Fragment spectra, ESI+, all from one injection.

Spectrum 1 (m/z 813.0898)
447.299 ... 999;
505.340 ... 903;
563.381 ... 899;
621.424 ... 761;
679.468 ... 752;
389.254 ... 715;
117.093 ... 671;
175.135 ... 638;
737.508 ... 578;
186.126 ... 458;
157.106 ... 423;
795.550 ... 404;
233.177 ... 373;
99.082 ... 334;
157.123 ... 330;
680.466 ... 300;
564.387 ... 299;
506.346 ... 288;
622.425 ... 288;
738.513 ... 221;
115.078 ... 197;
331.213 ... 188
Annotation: By mass alone: 117.093 C6H13O2+, 99.082 C6H11O+. No formula scored well. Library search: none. Elutes at 583 s.

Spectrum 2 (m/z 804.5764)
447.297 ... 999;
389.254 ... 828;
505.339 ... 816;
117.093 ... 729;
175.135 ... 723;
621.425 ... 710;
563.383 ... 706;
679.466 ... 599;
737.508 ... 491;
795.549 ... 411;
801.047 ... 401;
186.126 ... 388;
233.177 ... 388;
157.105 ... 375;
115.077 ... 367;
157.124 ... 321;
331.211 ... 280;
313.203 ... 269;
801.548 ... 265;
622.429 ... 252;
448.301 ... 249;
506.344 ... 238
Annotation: By mass alone: 115.077 C6H11O2+. No formula scored well. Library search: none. Elutes at 584 s.

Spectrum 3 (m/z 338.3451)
83.088 ... 999 (C6H11+);
135.120 ... 734;
338.346 ... 684 (C22H44NO+ (precursor));
97.103 ... 633 (C7H13+);
114.093 ... 629 (C6H12NO+);
121.102 ... 590 (C9H13+);
88.078 ... 512 (C4H10NO+);
128.109 ... 506 (C7H14NO+);
69.072 ... 463 (C5H9+);
93.071 ... 456 (C7H9+);
107.088 ... 455 (C8H11+);
97.068 ... 453;
95.087 ... 439 (C7H11+);
109.102 ... 439 (C8H13+);
100.078 ... 419;
111.082 ... 389 (C7H11O+);
102.093 ... 388 (C5H12NO+);
149.134 ... 385 (C11H17+);
163.150 ... 363 (C12H19+);
81.072 ... 348;
111.119 ... 347 (C8H15+);
142.124 ... 335 (C8H16NO+)
Annotation: A weak lead: FA 22:1 amide, C22H43NO, [M+H]+. Elutes at 585 s.

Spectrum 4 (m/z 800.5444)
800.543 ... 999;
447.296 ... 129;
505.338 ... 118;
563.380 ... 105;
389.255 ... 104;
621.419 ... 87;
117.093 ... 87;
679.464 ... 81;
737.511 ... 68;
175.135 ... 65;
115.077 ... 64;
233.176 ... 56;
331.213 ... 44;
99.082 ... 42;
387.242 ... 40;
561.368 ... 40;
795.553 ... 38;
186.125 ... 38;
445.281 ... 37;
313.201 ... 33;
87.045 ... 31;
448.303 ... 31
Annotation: By mass alone: 117.093 C6H13O2+, 99.082 C6H11O+, 87.045 C4H7O2+. No formula scored well. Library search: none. Elutes at 587 s.

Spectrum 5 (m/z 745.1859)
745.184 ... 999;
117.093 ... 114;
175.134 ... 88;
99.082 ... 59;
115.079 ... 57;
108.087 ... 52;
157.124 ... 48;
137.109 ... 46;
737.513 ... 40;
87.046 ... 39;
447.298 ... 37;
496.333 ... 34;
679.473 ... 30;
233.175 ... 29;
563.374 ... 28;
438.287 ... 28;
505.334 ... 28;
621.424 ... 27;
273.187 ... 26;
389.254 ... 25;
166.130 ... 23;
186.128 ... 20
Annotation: By mass alone: 137.109 C8H13N2+, 117.093 C6H13O2+, 99.082 C6H11O+. No formula scored well. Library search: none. Elutes at 588 s.

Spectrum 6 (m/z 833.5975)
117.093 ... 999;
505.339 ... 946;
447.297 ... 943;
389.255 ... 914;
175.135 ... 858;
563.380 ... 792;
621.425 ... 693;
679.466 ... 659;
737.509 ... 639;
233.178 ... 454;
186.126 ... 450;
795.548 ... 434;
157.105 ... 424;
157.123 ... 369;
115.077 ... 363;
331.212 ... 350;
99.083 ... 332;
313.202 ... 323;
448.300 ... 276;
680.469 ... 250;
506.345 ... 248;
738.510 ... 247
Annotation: By mass alone: 117.093 C6H13O2+, 115.077 C6H11O2+, 99.083 C6H11O+. No formula scored well. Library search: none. Elutes at 591 s.

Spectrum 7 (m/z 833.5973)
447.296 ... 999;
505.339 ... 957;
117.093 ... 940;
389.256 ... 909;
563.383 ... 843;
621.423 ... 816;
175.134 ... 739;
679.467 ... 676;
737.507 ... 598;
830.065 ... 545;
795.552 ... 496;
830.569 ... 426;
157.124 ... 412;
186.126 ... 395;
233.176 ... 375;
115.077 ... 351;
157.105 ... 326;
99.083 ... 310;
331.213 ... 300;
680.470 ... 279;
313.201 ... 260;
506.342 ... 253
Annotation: By mass alone: 117.093 C6H13O2+, 115.077 C6H11O2+, 99.083 C6H11O+. No formula scored well. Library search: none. Elutes at 595 s.

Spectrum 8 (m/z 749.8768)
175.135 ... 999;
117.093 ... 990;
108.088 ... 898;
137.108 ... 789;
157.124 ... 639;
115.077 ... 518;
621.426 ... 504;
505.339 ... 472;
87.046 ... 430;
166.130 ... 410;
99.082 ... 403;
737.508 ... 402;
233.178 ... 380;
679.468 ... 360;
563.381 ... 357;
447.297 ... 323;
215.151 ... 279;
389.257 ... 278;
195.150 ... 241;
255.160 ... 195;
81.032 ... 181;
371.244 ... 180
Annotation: By mass alone: 137.108 C8H13N2+. No formula scored well. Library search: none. Elutes at 597 s.

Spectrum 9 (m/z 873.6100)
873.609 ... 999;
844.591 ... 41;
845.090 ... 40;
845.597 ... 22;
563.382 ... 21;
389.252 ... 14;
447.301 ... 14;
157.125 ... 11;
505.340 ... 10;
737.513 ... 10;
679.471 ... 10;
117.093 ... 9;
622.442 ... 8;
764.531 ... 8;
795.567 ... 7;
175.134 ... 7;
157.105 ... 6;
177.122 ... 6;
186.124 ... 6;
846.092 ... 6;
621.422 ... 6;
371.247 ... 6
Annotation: Neutral losses: C6H6 to 795.567. By mass alone: 157.125 C9H17O2+. No formula scored well. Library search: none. Elutes at 599 s.

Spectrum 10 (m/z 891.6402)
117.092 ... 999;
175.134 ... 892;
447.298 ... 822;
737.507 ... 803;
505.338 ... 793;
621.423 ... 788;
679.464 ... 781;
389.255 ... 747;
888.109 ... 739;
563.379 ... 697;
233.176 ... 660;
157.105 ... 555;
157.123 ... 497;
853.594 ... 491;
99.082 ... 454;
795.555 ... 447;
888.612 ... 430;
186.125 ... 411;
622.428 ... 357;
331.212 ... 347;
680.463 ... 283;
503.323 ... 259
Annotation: By mass alone: 99.082 C6H11O+. No formula scored well. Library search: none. Elutes at 616 s.

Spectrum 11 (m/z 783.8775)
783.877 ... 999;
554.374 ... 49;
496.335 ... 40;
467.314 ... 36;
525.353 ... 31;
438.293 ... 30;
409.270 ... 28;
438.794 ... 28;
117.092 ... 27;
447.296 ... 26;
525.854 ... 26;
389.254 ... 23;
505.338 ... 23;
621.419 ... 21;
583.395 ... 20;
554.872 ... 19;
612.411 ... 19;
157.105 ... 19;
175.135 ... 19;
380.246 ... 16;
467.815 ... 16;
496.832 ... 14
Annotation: No formula scored well. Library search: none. Elutes at 628 s.

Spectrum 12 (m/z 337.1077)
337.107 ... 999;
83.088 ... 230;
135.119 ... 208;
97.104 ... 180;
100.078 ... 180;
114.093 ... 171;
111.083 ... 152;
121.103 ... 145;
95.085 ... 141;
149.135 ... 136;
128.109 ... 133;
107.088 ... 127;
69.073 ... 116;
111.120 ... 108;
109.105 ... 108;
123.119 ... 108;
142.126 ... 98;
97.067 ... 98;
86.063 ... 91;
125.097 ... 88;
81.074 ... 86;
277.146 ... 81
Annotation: By mass alone: 149.135 C11H17+, 123.119 C9H15+, 121.103 C9H13+, 111.083 C7H11O+, 107.088 C8H11+. No formula scored well. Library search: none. Elutes at 649 s.

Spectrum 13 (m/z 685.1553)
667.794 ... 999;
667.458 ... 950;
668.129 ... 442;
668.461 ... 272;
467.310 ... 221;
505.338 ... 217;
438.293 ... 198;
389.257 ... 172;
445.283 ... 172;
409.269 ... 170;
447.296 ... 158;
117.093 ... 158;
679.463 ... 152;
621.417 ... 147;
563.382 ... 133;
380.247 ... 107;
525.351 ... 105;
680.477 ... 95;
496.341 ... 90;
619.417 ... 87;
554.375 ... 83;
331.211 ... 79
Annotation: Neutral losses: NH3 to 668.129. By mass alone: 117.093 C6H13O2+. No formula scored well. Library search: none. Elutes at 663 s.

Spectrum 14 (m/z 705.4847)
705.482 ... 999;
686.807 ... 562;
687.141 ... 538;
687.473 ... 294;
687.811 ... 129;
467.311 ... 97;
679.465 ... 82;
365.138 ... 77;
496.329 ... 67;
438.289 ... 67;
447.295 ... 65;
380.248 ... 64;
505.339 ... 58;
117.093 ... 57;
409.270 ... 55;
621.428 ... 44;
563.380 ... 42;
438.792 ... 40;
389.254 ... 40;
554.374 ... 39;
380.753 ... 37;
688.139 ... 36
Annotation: Neutral losses: H2O to 687.473. By mass alone: 117.093 C6H13O2+. No formula scored well. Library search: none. Elutes at 680 s.

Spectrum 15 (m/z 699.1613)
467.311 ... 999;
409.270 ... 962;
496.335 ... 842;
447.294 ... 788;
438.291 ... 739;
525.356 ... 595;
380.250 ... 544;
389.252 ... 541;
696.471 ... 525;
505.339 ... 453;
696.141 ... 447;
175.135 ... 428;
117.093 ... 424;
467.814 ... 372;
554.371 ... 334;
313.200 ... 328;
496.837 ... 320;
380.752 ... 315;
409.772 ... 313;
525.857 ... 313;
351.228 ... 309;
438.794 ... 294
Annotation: No formula scored well. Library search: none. Elutes at 685 s.

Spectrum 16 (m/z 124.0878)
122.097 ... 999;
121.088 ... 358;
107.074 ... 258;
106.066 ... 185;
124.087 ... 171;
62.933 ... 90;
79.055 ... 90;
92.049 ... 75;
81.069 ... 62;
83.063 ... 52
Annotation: Ion formula probably C6H10N3+. May be an in-source fragment. Much of the strong signal is not assigned to this ion. Elutes at 724 s.

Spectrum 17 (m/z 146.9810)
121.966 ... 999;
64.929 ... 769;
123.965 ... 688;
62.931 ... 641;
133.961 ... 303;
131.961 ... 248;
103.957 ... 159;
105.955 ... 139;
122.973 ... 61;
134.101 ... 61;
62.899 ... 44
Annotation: Likely inorganic or metal-containing ion. Elutes at 725 s.

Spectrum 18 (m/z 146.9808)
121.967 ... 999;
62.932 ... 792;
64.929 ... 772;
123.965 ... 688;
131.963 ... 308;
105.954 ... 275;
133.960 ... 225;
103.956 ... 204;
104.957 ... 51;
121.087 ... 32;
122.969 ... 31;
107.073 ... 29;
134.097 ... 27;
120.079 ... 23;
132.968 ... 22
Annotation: Likely inorganic or metal-containing ion. Elutes at 726 s.

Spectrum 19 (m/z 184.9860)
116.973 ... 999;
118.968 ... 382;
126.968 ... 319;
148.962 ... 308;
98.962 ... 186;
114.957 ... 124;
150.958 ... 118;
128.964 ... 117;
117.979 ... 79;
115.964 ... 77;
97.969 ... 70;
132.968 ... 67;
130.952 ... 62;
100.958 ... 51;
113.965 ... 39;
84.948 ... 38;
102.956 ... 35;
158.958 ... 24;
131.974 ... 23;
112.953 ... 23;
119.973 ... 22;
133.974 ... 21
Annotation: Likely inorganic or metal-containing ion. Elutes at 732 s.

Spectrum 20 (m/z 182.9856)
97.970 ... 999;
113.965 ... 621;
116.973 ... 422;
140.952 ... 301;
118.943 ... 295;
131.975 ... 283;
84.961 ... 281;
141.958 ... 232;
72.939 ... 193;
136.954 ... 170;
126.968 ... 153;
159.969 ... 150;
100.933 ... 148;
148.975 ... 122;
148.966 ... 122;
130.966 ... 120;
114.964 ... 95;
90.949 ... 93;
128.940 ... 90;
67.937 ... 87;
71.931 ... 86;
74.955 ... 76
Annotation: Likely inorganic or metal-containing ion. Elutes at 739 s.

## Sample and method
MS platform: maXis
Study design: Test of swab sampling for the International Space Station project. Swabs were loaded at different dose levels and compared with transfer controls, plate blanks and pooled QC samples.
Material: swab
Data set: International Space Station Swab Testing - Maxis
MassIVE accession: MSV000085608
